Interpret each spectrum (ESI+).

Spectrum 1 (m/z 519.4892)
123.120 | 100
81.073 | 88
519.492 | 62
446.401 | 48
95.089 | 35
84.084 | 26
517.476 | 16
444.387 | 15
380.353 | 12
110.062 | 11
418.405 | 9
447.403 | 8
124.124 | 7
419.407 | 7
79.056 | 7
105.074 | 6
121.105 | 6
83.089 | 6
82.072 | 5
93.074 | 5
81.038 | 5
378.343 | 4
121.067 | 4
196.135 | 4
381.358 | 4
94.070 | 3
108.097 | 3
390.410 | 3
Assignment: Best ion formula, uncertain: C33H63N2O2+. Much of the strong signal is not assigned to this ion. Observed at 3.7 min.

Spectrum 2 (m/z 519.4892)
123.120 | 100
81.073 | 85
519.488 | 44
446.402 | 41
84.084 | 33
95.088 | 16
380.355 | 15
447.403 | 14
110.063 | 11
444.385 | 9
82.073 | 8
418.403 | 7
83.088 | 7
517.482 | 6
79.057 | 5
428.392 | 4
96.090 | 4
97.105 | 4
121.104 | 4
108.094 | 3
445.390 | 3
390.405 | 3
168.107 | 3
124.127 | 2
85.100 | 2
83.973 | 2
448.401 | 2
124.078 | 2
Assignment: Best ion formula, uncertain: C33H63N2O2+. Much of the strong signal is not assigned to this ion. Observed at 3.7 min.

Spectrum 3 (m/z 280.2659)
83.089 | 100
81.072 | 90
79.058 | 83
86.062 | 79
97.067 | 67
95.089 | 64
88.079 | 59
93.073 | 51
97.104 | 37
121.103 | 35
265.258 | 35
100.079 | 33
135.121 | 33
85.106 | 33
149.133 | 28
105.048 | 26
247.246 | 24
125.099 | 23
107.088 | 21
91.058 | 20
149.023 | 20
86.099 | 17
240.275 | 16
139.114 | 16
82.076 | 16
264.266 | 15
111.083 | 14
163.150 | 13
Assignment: Best ion formula, uncertain: C18H34NO+. This scan alone may not settle the call. Much of the strong signal is not assigned to this ion. Observed at 3.7 min.

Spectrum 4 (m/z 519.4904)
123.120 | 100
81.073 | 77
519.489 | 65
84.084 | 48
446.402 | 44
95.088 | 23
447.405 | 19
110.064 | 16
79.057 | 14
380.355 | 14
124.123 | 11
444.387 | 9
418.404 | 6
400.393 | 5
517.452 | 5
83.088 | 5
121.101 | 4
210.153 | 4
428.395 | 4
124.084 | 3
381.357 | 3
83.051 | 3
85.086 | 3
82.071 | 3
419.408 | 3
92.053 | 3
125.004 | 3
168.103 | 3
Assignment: Best ion formula, uncertain: C33H63N2O2+. Much of the strong signal is not assigned to this ion. Observed at 3.8 min.

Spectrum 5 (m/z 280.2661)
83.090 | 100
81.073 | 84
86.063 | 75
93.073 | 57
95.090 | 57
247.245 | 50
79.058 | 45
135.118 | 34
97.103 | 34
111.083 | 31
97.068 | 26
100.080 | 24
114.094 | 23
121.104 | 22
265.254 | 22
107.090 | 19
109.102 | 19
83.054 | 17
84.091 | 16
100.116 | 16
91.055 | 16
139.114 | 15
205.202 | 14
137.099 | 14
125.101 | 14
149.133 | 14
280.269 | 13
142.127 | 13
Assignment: Best ion formula, uncertain: C18H34NO+. This scan alone may not settle the call. Much of the strong signal is not assigned to this ion. Observed at 3.8 min.

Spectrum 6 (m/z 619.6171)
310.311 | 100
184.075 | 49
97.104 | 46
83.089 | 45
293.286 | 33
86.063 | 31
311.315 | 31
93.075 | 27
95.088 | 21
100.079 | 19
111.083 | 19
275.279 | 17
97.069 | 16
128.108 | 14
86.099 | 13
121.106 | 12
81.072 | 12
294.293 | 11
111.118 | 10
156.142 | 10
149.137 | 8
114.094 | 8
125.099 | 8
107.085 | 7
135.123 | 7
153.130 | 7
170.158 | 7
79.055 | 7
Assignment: Possibly a dimer of the ion at 310.311. Fragments with one fitting formula: 111.118 C8H15+, 79.055 C6H7+. Formula: undetermined. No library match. Observed at 3.8 min.

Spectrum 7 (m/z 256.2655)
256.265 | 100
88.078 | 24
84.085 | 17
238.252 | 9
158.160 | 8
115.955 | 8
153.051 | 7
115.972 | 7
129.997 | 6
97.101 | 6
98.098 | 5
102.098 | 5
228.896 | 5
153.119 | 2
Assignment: Fragments with one fitting formula: 98.098 C6H12N+, 97.101 C7H13+. Formula: undetermined. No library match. Observed at 3.8 min.

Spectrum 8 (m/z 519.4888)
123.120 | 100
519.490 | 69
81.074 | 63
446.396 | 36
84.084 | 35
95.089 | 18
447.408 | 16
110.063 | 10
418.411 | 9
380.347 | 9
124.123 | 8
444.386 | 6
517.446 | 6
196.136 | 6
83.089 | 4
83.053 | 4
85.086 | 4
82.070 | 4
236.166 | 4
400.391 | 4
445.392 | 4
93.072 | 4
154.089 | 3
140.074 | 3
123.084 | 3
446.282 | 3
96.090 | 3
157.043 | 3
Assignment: Best ion formula, uncertain: C33H63N2O2+. Much of the strong signal is not assigned to this ion. Observed at 3.8 min.

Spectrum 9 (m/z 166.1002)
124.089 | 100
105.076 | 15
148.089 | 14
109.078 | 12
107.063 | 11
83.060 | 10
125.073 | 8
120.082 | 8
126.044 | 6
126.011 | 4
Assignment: Mass differences fit H2O to 148.089, C2H2O to 124.089. Formula: undetermined. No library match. Observed at 3.8 min.

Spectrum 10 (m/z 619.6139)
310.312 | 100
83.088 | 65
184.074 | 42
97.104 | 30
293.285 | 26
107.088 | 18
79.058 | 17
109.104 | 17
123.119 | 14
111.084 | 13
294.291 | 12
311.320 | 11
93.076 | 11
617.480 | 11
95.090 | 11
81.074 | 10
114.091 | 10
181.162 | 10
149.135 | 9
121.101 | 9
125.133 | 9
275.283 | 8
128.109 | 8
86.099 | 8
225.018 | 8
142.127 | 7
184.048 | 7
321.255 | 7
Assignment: Possibly a dimer of the ion at 310.312. Fragments with one fitting formula: 125.133 C9H17+, 121.101 C9H13+. Formula: undetermined. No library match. Observed at 3.9 min.

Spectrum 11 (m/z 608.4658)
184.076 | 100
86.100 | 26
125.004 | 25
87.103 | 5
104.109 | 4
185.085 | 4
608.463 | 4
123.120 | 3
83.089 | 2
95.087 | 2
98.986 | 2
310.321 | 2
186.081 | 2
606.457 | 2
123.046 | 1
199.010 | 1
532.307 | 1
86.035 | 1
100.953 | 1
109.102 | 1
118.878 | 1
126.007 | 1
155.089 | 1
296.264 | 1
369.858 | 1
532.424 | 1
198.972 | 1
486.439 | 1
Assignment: Ion C32H67NO7P+, likely [M+H]+ of C32H66NO7P; structure open. Confidence 0.94. Observed at 3.9 min.
Peak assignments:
  184.076 C12H10NO+

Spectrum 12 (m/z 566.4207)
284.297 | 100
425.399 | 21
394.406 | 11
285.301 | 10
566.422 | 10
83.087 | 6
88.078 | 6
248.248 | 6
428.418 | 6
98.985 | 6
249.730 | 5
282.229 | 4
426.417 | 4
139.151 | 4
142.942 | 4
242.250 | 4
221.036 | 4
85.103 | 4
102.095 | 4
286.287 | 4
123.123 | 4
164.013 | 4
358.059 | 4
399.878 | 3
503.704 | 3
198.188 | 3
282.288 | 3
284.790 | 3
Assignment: Mass differences fit C2H8NO4P to 425.399. Fragments with one fitting formula: 83.087 C6H11+. Formula: undetermined. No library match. Observed at 3.9 min.

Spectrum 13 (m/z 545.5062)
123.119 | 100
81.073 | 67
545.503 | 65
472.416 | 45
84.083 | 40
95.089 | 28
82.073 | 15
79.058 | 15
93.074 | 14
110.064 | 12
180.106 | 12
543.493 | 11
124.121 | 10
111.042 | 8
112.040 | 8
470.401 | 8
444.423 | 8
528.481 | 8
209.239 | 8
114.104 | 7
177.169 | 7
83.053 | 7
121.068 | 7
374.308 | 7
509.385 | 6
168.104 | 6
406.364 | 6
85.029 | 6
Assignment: Fragments with one fitting formula: 112.040 C5H6NO2+, 85.029 C4H5O2+. Formula: undetermined. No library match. Observed at 3.9 min.

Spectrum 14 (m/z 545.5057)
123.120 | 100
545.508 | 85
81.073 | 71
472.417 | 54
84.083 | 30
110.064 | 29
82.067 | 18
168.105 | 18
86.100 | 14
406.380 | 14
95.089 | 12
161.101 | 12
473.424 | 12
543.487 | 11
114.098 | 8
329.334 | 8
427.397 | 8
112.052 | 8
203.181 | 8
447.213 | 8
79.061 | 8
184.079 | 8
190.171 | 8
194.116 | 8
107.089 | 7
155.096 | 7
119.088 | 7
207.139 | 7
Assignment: Formula: undetermined. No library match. Observed at 4.0 min.

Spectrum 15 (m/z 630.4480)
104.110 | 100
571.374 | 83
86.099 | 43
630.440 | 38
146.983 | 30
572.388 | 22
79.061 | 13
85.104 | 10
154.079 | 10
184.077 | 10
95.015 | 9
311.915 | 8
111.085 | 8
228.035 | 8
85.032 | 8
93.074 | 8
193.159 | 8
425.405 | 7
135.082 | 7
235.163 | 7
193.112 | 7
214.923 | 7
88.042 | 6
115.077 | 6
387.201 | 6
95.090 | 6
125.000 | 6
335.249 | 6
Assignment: Best ion formula, uncertain: C32H66NNaO7P+. Much of the strong signal is not assigned to this ion. Observed at 4.0 min.

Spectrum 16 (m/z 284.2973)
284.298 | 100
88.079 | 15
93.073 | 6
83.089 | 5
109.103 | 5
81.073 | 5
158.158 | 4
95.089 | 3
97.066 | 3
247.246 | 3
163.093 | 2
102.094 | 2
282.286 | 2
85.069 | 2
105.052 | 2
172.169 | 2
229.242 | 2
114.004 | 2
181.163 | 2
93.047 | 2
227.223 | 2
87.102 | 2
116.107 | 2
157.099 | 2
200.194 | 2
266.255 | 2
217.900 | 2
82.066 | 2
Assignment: Best ion formula, uncertain: C18H38NO+. Observed at 4.1 min.

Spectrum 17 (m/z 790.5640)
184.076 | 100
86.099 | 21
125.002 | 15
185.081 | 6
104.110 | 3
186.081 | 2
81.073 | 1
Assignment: A weak lead: PC 34:2;O2, C42H80NO10P, [M+H]+. Confidence 0.63. Observed at 4.2 min.
Peak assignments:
  184.076 C12H10NO+

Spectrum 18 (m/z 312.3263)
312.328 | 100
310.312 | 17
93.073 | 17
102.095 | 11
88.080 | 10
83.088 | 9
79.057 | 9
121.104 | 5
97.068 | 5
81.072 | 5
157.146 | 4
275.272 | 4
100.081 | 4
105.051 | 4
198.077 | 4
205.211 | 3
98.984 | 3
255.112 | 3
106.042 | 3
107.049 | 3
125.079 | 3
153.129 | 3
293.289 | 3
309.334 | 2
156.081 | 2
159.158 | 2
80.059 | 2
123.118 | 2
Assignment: Best ion formula, uncertain: C20H42NO+. Observed at 4.2 min.

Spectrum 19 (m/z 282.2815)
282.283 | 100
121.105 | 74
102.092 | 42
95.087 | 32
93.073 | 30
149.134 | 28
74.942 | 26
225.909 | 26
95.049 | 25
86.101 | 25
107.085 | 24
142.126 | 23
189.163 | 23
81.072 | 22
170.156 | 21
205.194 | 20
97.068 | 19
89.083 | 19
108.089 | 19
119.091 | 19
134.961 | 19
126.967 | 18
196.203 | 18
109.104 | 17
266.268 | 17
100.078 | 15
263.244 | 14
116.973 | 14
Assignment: Fragments with one fitting formula: 170.156 C10H20NO+. Formula: undetermined. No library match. Observed at 4.3 min.

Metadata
Sample origin: Mus musculus
MS platform: maXis
Material: ear tissue
Title: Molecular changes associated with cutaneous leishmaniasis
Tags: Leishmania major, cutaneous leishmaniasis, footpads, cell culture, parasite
